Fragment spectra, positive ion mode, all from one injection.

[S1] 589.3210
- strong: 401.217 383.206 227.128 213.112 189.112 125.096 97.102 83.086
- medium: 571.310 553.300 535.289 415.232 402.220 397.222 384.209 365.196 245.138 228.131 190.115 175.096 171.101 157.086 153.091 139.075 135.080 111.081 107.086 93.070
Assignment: Best ion formula, uncertain: C29H49O12+. Retention time: 4.8 min.
Peak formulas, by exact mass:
m/z 571.310 C29H47O11+ loss of H2O
m/z 553.300 C29H45O10+ loss of 2 H2O
m/z 535.289 C29H43O9+ loss of 3 H2O
m/z 415.232 C21H35O8+
m/z 401.217 C20H33O8+
m/z 397.222 C21H33O7+
m/z 383.206 C20H31O7+
m/z 365.196 C20H29O6+
m/z 245.138 C12H21O5+
m/z 227.128 C12H19O4+
m/z 213.112 C11H17O4+
m/z 189.112 C9H17O4+
m/z 175.096 C8H15O4+
m/z 171.101 C9H15O3+
m/z 157.086 C8H13O3+
m/z 153.091 C9H13O2+
m/z 139.075 C8H11O2+
m/z 135.080 C9H11O+
m/z 125.096 C8H13O+
m/z 111.081 C7H11O+
m/z 107.086 C8H11+
m/z 97.102 C7H13+
m/z 93.070 C7H9+
m/z 83.086 C6H11+

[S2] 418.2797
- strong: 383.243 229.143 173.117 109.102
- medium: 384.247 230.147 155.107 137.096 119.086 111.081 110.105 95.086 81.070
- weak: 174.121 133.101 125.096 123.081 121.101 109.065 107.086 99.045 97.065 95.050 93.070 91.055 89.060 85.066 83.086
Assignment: Best ion formula, uncertain: C21H40NO7+. Retention time: 4.7 min.
Peak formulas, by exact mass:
m/z 383.243 C21H35O6+ loss of H2O + NH3
m/z 229.143 C12H21O4+
m/z 173.117 C9H17O3+
m/z 155.107 C9H15O2+
m/z 137.096 C9H13O+
m/z 119.086 C9H11+
m/z 111.081 C7H11O+
m/z 109.102 C8H13+
m/z 95.086 C7H11+
m/z 91.055 C7H7+
m/z 83.086 C6H11+
m/z 81.070 C6H9+

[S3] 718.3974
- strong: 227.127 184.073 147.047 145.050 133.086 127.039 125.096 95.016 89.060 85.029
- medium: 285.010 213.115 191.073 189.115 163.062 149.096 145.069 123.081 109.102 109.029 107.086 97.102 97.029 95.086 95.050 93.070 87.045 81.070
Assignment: By mass alone: 149.096 C10H13O+, 127.039 C6H7O3+, 125.096 C8H13O+, 123.081 C8H11O+, 109.102 C8H13+, 109.029 C6H5O2+, 107.086 C8H11+, 97.102 C7H13+, 97.029 C5H5O2+, 95.086 C7H11+, 95.050 C6H7O+, 93.070 C7H9+, 89.060 C4H9O2+, 87.045 C4H7O2+, 85.029 C4H5O2+, 81.070 C6H9+. Commonly read as 89.060 (polyethylene glycol unit), though other structures fit. Tentative formulas, best first: C39H60NO9S+ (96% of fragment height). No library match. Retention time: 4.8 min.

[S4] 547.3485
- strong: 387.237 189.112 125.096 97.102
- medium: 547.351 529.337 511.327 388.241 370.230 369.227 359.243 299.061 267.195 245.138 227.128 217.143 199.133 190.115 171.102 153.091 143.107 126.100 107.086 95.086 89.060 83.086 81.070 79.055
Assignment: C28H51O10+; most likely C28H50O10 as [M+H]+. No structure assigned. Confidence 0.85. Retention time: 4.7 min.
Peak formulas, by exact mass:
m/z 547.351 C28H51O10+ (precursor)
m/z 529.337 C28H49O9+ loss of H2O
m/z 511.327 C28H47O8+ loss of 2 H2O
m/z 387.237 C20H35O7+
m/z 369.227 C20H33O6+
m/z 359.243 C19H35O6+
m/z 267.195 C16H27O3+
m/z 245.138 C12H21O5+
m/z 227.128 C12H19O4+
m/z 217.143 C11H21O4+
m/z 199.133 C11H19O3+
m/z 189.112 C9H17O4+
m/z 171.102 C9H15O3+
m/z 153.091 C9H13O2+
m/z 143.107 C8H15O2+
m/z 125.096 C8H13O+
m/z 107.086 C8H11+
m/z 97.102 C7H13+
m/z 95.086 C7H11+
m/z 89.060 C4H9O2+
m/z 83.086 C6H11+
m/z 81.070 C6H9+
m/z 79.055 C6H7+

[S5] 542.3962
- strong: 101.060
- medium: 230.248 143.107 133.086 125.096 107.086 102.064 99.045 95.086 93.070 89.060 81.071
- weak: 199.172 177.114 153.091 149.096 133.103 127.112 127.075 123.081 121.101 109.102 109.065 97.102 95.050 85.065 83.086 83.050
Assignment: By mass alone: 143.107 C8H15O2+, 125.096 C8H13O+, 107.086 C8H11+, 101.060 C5H9O2+, 99.045 C5H7O2+, 95.086 C7H11+, 93.070 C7H9+, 89.060 C4H9O2+, 81.071 C6H9+. Tentative formulas, best first: C30H57NO5P+ (96% of fragment height). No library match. Retention time: 4.7 min.

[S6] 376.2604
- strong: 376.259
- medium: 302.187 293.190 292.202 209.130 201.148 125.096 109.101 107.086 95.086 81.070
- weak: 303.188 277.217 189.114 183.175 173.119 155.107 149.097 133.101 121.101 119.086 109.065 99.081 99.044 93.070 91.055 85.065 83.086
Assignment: [M+H]+ of C21H33N3O3; best candidate, uncertain: CC(C)(C)C(=O)Nc1cc(NC(=O)C(C)(C)C)cc(NC(=O)C(C)(C)C)c1. This scan alone may not settle the call. Confidence 0.56. Retention time: 4.8 min.
Structure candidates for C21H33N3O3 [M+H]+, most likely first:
CC(C)(C)C(=O)Nc1cc(NC(=O)C(C)(C)C)cc(NC(=O)C(C)(C)C)c1, p=0.56
N-[3,5-bis(2-methylbutanoylamino)phenyl]-2-methylbutanamide, CCC(C)C(=O)Nc1cc(NC(=O)C(C)CC)cc(NC(=O)C(C)CC)c1, p=0.04
other, p=0.40
Peak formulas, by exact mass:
m/z 376.259 C21H34N3O3+ (precursor)
m/z 302.187 C17H24N3O2+ loss of C4H10O
m/z 292.202 C16H26N3O2+ loss of C5H8O
m/z 277.217 C18H29O2+ loss of C3H5N3O
m/z 201.148 C11H21O3+
m/z 189.114 C12H15NO+•
m/z 183.175 C12H23O+
m/z 173.119 C12H15N+•
m/z 155.107 C9H15O2+
m/z 149.097 C10H13O+
m/z 125.096 C8H13O+
m/z 121.101 C9H13+
m/z 119.086 C9H11+
m/z 109.101 C8H13+
m/z 109.065 C7H9O+
m/z 107.086 C8H11+
m/z 99.081 C6H11O+
m/z 99.044 C5H7O2+
m/z 95.086 C7H11+
m/z 93.070 C7H9+
m/z 91.055 C7H7+
m/z 85.065 C5H9O+
m/z 83.086 C6H11+
m/z 81.070 C6H9+

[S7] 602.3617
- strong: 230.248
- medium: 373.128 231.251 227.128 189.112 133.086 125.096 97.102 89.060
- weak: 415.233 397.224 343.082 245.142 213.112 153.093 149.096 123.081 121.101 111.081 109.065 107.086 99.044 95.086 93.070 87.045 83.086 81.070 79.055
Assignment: By mass alone: 125.096 C8H13O+, 97.102 C7H13+, 89.060 C4H9O2+. Formula: undetermined. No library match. Retention time: 4.7 min.

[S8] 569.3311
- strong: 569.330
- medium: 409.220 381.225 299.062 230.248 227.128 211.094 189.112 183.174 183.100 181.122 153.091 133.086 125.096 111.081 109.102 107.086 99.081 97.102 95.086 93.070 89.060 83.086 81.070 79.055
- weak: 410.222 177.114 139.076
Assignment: Best ion formula, uncertain: C28H50NaO10+. Retention time: 4.7 min.
Peak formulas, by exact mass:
m/z 569.330 C28H50NaO10+ (precursor)
m/z 409.220 C20H34NaO7+
m/z 381.225 C19H34NaO6+
m/z 227.128 C12H19O4+
m/z 211.094 C9H16NaO4+
m/z 189.112 C9H17O4+
m/z 183.174 C12H23O+
m/z 183.100 C8H16NaO3+
m/z 181.122 C11H17O2+
m/z 153.091 C9H13O2+
m/z 139.076 C8H11O2+
m/z 125.096 C8H13O+
m/z 111.081 C7H11O+
m/z 109.102 C8H13+
m/z 107.086 C8H11+
m/z 99.081 C6H11O+
m/z 97.102 C7H13+
m/z 95.086 C7H11+
m/z 93.070 C7H9+
m/z 89.060 C4H9O2+
m/z 83.086 C6H11+
m/z 81.070 C6H9+
m/z 79.055 C6H7+

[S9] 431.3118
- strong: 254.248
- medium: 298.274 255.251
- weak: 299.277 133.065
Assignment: C22H43N2O6+; most likely C22H42N2O6 as [M+H]+. No structure assigned. This scan alone may not settle the call. Confidence 0.85. Retention time: 4.7 min.
Structure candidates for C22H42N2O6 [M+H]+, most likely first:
CCCCCCCCCCCCCC(=O)N(CCO)CCN(CC(=O)O)CC(=O)O, p=0.37
other, p=0.63
Peak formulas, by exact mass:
m/z 298.274 C18H36NO2+
m/z 254.248 C16H32NO+
m/z 133.065 C9H9O+

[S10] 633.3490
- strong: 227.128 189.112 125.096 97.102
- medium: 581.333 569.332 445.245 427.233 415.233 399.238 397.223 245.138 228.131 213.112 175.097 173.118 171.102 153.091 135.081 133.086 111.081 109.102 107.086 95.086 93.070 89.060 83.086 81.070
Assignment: Best ion formula, uncertain: C31H53O13+. This ion alone may not settle the call. Confidence 0.60. Retention time: 4.7 min.
Peak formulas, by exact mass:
m/z 569.332 C30H49O10+ loss of CH2O2 + H2O
m/z 445.245 C22H37O9+
m/z 427.233 C22H35O8+
m/z 415.233 C21H35O8+
m/z 399.238 C21H35O7+
m/z 397.223 C21H33O7+
m/z 245.138 C12H21O5+
m/z 227.128 C12H19O4+
m/z 213.112 C11H17O4+
m/z 189.112 C9H17O4+
m/z 175.097 C8H15O4+
m/z 173.118 C9H17O3+
m/z 171.102 C9H15O3+
m/z 153.091 C9H13O2+
m/z 135.081 C9H11O+
m/z 125.096 C8H13O+
m/z 111.081 C7H11O+
m/z 109.102 C8H13+
m/z 107.086 C8H11+
m/z 97.102 C7H13+
m/z 95.086 C7H11+
m/z 93.070 C7H9+
m/z 89.060 C4H9O2+
m/z 83.086 C6H11+
m/z 81.070 C6H9+

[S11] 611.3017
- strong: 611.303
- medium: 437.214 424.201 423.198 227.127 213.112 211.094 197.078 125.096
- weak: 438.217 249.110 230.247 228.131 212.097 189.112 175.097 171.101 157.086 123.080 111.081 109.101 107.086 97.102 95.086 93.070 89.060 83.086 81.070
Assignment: Best ion formula, uncertain: C29H48NaO12+. Retention time: 4.8 min.
Peak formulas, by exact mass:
m/z 611.303 C29H48NaO12+ (precursor)
m/z 437.214 C21H34NaO8+
m/z 423.198 C20H32NaO8+
m/z 249.110 C12H18NaO4+
m/z 227.127 C12H19O4+
m/z 213.112 C11H17O4+
m/z 211.094 C9H16NaO4+
m/z 197.078 C8H14NaO4+
m/z 189.112 C9H17O4+
m/z 175.097 C8H15O4+
m/z 171.101 C9H15O3+
m/z 157.086 C8H13O3+
m/z 125.096 C8H13O+
m/z 123.080 C8H11O+
m/z 111.081 C7H11O+
m/z 109.101 C8H13+
m/z 107.086 C8H11+
m/z 97.102 C7H13+
m/z 95.086 C7H11+
m/z 93.070 C7H9+
m/z 89.060 C4H9O2+
m/z 83.086 C6H11+
m/z 81.070 C6H9+

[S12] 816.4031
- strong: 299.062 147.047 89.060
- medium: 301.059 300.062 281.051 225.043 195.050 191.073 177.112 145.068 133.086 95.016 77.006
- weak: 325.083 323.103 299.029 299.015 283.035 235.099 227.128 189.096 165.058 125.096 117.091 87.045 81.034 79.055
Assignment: Likely siloxane background ion. Confidence 0.95. Retention time: 4.7 min.

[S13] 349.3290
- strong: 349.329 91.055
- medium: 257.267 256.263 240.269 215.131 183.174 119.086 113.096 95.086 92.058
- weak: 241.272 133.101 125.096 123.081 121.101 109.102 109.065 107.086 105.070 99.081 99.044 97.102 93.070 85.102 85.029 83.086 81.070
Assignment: C23H42NO+; most likely C23H42NO as [M]+. No structure assigned. What was isolated is the M+1 isotope of that ion. Confidence 0.84. Retention time: 4.7 min.

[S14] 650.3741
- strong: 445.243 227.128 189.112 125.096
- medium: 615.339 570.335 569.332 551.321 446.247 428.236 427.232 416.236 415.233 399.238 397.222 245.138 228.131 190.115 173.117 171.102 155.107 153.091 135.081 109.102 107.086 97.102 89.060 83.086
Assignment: Best ion formula, uncertain: C31H56NO13+. Retention time: 4.7 min.
Peak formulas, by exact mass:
m/z 615.339 C31H51O12+ loss of H2O + NH3
m/z 569.332 C30H49O10+ loss of CH7NO3
m/z 551.321 C30H47O9+ loss of CH9NO4
m/z 445.243 C22H37O9+
m/z 427.232 C22H35O8+
m/z 415.233 C21H35O8+
m/z 399.238 C21H35O7+
m/z 397.222 C21H33O7+
m/z 245.138 C12H21O5+
m/z 227.128 C12H19O4+
m/z 189.112 C9H17O4+
m/z 173.117 C9H17O3+
m/z 171.102 C9H15O3+
m/z 155.107 C9H15O2+
m/z 153.091 C9H13O2+
m/z 135.081 C9H11O+
m/z 125.096 C8H13O+
m/z 109.102 C8H13+
m/z 107.086 C8H11+
m/z 97.102 C7H13+
m/z 89.060 C4H9O2+
m/z 83.086 C6H11+

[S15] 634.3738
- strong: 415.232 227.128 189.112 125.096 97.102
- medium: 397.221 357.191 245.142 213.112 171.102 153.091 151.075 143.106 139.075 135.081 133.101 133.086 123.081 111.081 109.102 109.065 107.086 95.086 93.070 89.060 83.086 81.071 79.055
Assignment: By mass alone: 171.102 C9H15O3+, 135.081 C9H11O+, 125.096 C8H13O+, 123.081 C8H11O+, 111.081 C7H11O+, 109.102 C8H13+, 109.065 C7H9O+, 107.086 C8H11+, 97.102 C7H13+, 95.086 C7H11+, 93.070 C7H9+, 89.060 C4H9O2+, 83.086 C6H11+, 81.071 C6H9+, 79.055 C6H7+. Commonly read as 89.060 (polyethylene glycol unit), though other structures fit. Formula: undetermined. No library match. Retention time: 4.8 min.

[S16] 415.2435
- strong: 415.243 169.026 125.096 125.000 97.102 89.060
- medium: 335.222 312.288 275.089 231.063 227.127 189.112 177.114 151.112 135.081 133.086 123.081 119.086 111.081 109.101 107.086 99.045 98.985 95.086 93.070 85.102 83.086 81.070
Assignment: C18H40O8P+; most likely C18H39O8P as [M+H]+. No structure assigned. This scan alone may not settle the call. Confidence 0.81. Retention time: 4.8 min.
Structure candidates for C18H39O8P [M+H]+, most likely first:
CCCCCCCCCCOCCOCCOCCOCCOP(=O)(O)O, p=0.46
other, p=0.54
Peak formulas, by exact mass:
m/z 415.243 C18H40O8P+ (precursor)
m/z 275.089 C8H20O8P+
m/z 231.063 C6H16O7P+
m/z 227.127 C12H19O4+
m/z 189.112 C9H17O4+
m/z 169.026 C4H10O5P+
m/z 151.112 C10H15O+
m/z 135.081 C9H11O+
m/z 125.096 C8H13O+
m/z 125.000 C2H6O4P+
m/z 123.081 C8H11O+
m/z 119.086 C9H11+
m/z 111.081 C7H11O+
m/z 109.101 C8H13+
m/z 107.086 C8H11+
m/z 99.045 C5H7O2+
m/z 98.985 H4O4P+
m/z 97.102 C7H13+
m/z 95.086 C7H11+
m/z 93.070 C7H9+
m/z 89.060 C4H9O2+
m/z 85.102 C6H13+
m/z 83.086 C6H11+
m/z 81.070 C6H9+

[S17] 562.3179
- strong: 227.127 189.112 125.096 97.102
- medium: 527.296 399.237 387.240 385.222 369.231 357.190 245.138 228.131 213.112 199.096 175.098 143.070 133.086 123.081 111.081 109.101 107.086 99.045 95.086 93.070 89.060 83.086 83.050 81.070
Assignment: By mass alone: 143.070 C7H11O3+, 125.096 C8H13O+, 123.081 C8H11O+, 111.081 C7H11O+, 109.101 C8H13+, 107.086 C8H11+, 99.045 C5H7O2+, 97.102 C7H13+, 95.086 C7H11+, 93.070 C7H9+, 89.060 C4H9O2+, 83.086 C6H11+, 83.050 C5H7O+, 81.070 C6H9+. Commonly read as 89.060 (polyethylene glycol unit), though other structures fit. Formula: undetermined. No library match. Retention time: 4.8 min.

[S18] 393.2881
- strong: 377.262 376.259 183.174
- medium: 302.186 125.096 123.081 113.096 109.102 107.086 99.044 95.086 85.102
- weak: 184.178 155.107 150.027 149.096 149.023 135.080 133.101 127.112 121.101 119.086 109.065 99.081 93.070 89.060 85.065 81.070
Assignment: By mass alone: 125.096 C8H13O+, 123.081 C8H11O+, 113.096 C7H13O+, 109.102 C8H13+, 107.086 C8H11+, 99.044 C5H7O2+, 95.086 C7H11+, 85.102 C6H13+. Formula: undetermined. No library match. Retention time: 4.8 min.

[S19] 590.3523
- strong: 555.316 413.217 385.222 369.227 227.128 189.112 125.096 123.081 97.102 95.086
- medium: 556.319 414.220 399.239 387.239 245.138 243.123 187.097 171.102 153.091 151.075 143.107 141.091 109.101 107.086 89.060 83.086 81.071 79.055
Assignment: Best ion formula, uncertain: C29H52NO11+. Confidence 0.67. Retention time: 4.7 min.
Peak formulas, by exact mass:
m/z 555.316 C29H47O10+ loss of H2O + NH3
m/z 413.217 C21H33O8+
m/z 399.239 C21H35O7+
m/z 387.239 C20H35O7+
m/z 385.222 C20H33O7+
m/z 369.227 C20H33O6+
m/z 245.138 C12H21O5+
m/z 243.123 C12H19O5+
m/z 227.128 C12H19O4+
m/z 189.112 C9H17O4+
m/z 187.097 C9H15O4+
m/z 171.102 C9H15O3+
m/z 153.091 C9H13O2+
m/z 151.075 C9H11O2+
m/z 143.107 C8H15O2+
m/z 141.091 C8H13O2+
m/z 125.096 C8H13O+
m/z 123.081 C8H11O+
m/z 109.101 C8H13+
m/z 107.086 C8H11+
m/z 97.102 C7H13+
m/z 95.086 C7H11+
m/z 89.060 C4H9O2+
m/z 83.086 C6H11+
m/z 81.071 C6H9+
m/z 79.055 C6H7+

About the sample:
Listed for the study as a whole: Homo sapiens, environmental samples
Instrument: Orbitrap (Q-Exactive)
Study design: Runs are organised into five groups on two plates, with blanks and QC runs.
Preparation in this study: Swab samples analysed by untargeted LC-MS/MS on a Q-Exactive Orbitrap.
Material: swab
Repository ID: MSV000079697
